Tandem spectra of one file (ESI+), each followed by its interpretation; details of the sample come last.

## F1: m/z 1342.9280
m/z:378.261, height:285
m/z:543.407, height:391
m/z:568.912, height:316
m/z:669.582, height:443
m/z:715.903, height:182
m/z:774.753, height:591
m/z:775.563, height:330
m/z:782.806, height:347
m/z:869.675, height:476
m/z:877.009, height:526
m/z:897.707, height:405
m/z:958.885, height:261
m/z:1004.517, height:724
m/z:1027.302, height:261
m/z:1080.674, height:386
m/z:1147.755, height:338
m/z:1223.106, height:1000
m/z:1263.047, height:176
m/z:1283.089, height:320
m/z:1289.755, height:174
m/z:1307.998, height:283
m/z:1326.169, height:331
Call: The ion is C84H130NO8P2+. Another ion of the same compound would help confirm this. Much of the strong signal is not assigned to this ion. RT = 58.3 min

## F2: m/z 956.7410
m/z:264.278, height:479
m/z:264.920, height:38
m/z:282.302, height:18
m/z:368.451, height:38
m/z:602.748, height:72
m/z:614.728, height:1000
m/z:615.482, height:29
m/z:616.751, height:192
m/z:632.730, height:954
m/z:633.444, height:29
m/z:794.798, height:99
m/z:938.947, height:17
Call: The ion is C54H102NO12+. This scan alone may not settle the call. RT = 62.3 min

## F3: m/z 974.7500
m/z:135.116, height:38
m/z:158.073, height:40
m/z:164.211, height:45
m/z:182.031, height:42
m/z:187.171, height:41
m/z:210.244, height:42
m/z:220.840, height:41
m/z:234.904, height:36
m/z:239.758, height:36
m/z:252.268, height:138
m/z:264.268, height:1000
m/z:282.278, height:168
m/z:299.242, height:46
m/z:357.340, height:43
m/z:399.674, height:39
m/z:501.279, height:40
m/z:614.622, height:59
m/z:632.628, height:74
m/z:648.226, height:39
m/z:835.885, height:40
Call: Likely formula C54H103NO13 ([M+H]+, ion C54H104NO13+). Class: Sphingolipids. This scan alone may not settle the call. Estimated probability 0.91. RT = 62.1 min.
Chance of each structure for C54H103NO13 [M+H]+: 12% CCCCCCCCCCCCCC=CC(O)C(COC1OC(CO)C(O)C(O)C1OC1OC(CO)C(O)C(O)C1O)NC(=O)CCCCCCCCCCCCCCCCCCCCCCC | 11% CCCCCCCCCCCCCC=CC(O)C(COC1OC(CO)C(O)C(OC2OC(CO)C(O)C(O)C2O)C1O)NC(=O)CCCCCCCCCCCCCCCCCCCCCCC | 77% none of these
Annotated peaks: 252.268 C17H34N+ | 264.268 C18H34N+ | 282.278 C18H36NO+ | 614.622 C42H80NO+

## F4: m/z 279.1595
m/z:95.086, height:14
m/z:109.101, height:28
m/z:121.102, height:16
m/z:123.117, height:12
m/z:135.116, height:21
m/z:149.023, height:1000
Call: Tentatively Dibutyl phthalate, CCCCOC(=O)c1ccccc1C(=O)OCCCC or a related isomer (C16H22O4, [M+H]+). Class: Benzene and substituted derivatives. Estimated probability 0.52. RT = 57.4 min.
Chance of each structure for C16H22O4 [M+H]+: 52% Dibutyl phthalate, CCCCOC(=O)c1ccccc1C(=O)OCCCC | 7% Diisobutyl phthalate, CC(C)COC(=O)c1ccccc1C(=O)OCC(C)C | 5% MEHP, CCCCC(CC)COC(=O)c1ccccc1C(=O)O | 36% none of these
Annotated peaks: 149.023 C8H5O3+

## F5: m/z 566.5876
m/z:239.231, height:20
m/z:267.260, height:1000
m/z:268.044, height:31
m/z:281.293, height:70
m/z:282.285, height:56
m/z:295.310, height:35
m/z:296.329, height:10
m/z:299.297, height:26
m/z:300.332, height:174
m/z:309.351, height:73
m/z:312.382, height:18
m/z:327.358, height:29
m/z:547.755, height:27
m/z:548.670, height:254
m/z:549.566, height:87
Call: Best ion formula, uncertain: C37H76NO2+. This scan alone may not settle the call. Much of the strong signal is not assigned to this ion. RT = 62.7 min

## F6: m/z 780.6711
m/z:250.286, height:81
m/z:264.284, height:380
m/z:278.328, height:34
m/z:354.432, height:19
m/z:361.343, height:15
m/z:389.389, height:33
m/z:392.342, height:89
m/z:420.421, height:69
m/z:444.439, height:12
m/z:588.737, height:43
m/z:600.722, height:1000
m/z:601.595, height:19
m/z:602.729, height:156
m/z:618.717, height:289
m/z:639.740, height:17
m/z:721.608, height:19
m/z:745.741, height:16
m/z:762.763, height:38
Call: The ion is C47H90NO7+. This scan alone may not settle the call. Much of the strong signal is not assigned to this ion. RT = 62.4 min

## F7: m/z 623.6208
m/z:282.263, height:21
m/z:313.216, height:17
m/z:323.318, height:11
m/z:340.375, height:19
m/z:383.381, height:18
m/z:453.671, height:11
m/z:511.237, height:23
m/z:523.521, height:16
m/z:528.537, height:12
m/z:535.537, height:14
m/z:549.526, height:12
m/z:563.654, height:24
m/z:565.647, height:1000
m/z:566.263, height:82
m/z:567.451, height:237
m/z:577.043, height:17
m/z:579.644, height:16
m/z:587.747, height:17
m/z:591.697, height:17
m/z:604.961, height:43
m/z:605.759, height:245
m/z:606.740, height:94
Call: Likely inorganic or metal-containing ion. Estimated probability 0.65. RT = 60.0 min

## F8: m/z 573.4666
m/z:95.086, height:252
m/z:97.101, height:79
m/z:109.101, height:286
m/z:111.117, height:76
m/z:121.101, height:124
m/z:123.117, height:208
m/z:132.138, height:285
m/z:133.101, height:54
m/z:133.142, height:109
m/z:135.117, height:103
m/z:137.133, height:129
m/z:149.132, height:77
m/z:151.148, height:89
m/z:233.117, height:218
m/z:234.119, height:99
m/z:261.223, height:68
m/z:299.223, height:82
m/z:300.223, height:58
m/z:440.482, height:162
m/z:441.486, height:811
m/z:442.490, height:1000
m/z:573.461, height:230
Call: By mass alone: 151.148 C11H19+, 149.132 C11H17+, 137.133 C10H17+, 135.117 C10H15+, 133.101 C10H13+, 132.138 C7H18NO+, 123.117 C9H15+, 121.101 C9H13+, 111.117 C8H15+, 109.101 C8H13+, 97.101 C7H13+, 95.086 C7H11+. RT = 57.6 min

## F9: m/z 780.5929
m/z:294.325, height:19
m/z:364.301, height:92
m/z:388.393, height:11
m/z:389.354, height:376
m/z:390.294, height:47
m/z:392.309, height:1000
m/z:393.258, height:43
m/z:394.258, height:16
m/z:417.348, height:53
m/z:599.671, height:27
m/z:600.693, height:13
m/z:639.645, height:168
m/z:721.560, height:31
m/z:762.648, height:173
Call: Best ion formula, uncertain: C45H83NO7P+. Estimated probability 0.64. RT = 60.1 min.
Annotated peaks: 364.301 C26H38N+ | 417.348 C24H50O3P+

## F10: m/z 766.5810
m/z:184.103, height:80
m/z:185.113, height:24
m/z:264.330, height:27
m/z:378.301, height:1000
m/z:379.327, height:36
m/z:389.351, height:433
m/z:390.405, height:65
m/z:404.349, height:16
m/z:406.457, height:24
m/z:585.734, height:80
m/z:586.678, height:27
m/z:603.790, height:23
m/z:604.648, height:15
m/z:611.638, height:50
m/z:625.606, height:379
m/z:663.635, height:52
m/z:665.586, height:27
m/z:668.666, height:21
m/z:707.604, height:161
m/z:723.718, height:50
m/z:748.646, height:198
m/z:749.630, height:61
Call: The ion is C44H81NO7P+. Class: Glycerophospholipids. This scan alone may not settle the call. Estimated probability 0.97. RT = 58.5 min.
Annotated peaks: 378.301 C23H40NO3+

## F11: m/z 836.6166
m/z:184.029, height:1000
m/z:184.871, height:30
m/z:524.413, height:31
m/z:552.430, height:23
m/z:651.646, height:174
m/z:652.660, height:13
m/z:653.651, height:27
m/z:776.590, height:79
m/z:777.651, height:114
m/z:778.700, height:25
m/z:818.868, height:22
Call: Best ion formula, uncertain: C48H87NO8P+. Estimated probability 0.51. RT = 57.8 min.
Annotated peaks: 184.029 C8H9O3P+• | 651.646 C46H83O+

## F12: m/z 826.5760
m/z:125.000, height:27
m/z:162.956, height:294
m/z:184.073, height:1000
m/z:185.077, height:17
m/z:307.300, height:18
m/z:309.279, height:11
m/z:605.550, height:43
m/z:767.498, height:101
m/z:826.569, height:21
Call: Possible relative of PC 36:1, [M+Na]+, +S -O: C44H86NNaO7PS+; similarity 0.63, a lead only. RT = 59.8 min

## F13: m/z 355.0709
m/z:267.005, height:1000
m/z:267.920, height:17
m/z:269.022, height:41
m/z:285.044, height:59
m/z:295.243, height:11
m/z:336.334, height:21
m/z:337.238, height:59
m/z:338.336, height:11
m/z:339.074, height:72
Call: Likely siloxane background ion. This scan alone may not settle the call. Estimated probability 0.93. RT = 58.2 min

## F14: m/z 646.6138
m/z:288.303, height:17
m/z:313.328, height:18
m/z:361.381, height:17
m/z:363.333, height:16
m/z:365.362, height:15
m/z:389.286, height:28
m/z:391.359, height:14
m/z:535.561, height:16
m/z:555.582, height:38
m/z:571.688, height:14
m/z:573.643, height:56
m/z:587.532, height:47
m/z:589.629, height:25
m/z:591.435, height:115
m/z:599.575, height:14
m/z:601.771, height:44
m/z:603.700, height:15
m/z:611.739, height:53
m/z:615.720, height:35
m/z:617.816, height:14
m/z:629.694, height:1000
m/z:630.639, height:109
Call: Likely inorganic or metal-containing ion. Estimated probability 0.65. RT = 62.0 min

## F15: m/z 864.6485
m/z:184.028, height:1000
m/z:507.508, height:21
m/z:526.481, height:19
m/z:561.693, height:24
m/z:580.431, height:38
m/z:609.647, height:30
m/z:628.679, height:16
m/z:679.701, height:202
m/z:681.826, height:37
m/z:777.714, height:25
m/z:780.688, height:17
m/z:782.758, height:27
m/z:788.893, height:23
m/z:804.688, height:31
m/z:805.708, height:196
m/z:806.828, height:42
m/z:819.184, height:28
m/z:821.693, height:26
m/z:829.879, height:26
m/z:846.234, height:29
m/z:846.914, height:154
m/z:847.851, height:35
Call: A weak lead: PC 42:5, C50H90NO8P, [M+H]+. Estimated probability 0.58. RT = 60.2 min.
Annotated peaks: 184.028 C8H9O3P+•

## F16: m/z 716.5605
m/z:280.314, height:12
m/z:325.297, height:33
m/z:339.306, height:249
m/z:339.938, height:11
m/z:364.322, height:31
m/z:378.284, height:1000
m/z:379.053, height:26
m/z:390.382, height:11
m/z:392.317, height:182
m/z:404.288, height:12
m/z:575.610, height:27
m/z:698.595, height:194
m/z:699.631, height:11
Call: Best ion formula, uncertain: C40H79NO7P+. RT = 59.3 min

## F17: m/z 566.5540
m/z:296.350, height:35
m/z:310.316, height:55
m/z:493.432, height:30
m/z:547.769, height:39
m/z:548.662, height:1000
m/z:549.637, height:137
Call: Likely inorganic or metal-containing ion. Estimated probability 0.65. RT = 58.6 min

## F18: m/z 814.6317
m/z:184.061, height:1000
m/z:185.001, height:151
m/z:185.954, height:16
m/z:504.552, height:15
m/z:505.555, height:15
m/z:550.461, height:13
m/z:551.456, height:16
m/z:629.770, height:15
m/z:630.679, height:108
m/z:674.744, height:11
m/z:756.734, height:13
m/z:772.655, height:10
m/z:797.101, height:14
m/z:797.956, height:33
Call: Best ion formula, uncertain: C46H89NO8P+. This scan alone may not settle the call. Estimated probability 0.73. RT = 59.1 min.
Annotated peaks: 184.061 C8H10NO4+ | 185.001 C7H6O4P+

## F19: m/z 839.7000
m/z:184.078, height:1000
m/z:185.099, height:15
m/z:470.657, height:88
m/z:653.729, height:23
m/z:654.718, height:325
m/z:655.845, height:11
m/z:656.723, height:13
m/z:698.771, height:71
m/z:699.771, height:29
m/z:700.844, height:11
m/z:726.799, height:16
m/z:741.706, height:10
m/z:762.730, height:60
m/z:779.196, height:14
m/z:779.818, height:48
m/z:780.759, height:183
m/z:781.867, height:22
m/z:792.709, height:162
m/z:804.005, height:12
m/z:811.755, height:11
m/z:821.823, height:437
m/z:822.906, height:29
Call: Best ion formula, uncertain: C49H96N2O6P+. Much of the strong signal is not assigned to this ion. RT = 61.6 min

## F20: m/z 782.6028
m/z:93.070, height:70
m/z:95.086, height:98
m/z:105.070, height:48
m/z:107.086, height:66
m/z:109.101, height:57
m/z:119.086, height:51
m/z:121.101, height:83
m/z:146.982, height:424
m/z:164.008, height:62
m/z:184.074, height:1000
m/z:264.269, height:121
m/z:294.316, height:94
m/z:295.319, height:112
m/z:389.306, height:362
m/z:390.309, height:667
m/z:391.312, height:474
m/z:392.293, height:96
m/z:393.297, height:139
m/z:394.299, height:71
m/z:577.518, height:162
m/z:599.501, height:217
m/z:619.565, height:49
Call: By mass alone: 121.101 C9H13+, 119.086 C9H11+, 109.101 C8H13+, 107.086 C8H11+, 95.086 C7H11+, 93.070 C7H9+. RT = 60.4 min

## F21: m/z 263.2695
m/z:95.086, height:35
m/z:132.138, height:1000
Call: Best ion formula, uncertain: C14H35N2O2+. Estimated probability 0.81. RT = 62.1 min.
Annotated peaks: 132.138 C7H18NO+

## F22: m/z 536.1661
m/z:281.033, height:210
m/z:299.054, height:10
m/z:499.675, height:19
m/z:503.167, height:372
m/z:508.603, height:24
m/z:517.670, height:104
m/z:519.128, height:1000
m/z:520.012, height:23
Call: Likely siloxane background ion. This scan alone may not settle the call. Estimated probability 0.93. RT = 61.0 min

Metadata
Species: Homo sapiens
Mass spectrometer: LTQ Orbitrap Velos
Sample: method: lipidomics LC-MS/MS, HSST3 column, positive mode; material: primary lung fibroblasts; treatment: icMERS-CoV infection; time: 0 h
Project: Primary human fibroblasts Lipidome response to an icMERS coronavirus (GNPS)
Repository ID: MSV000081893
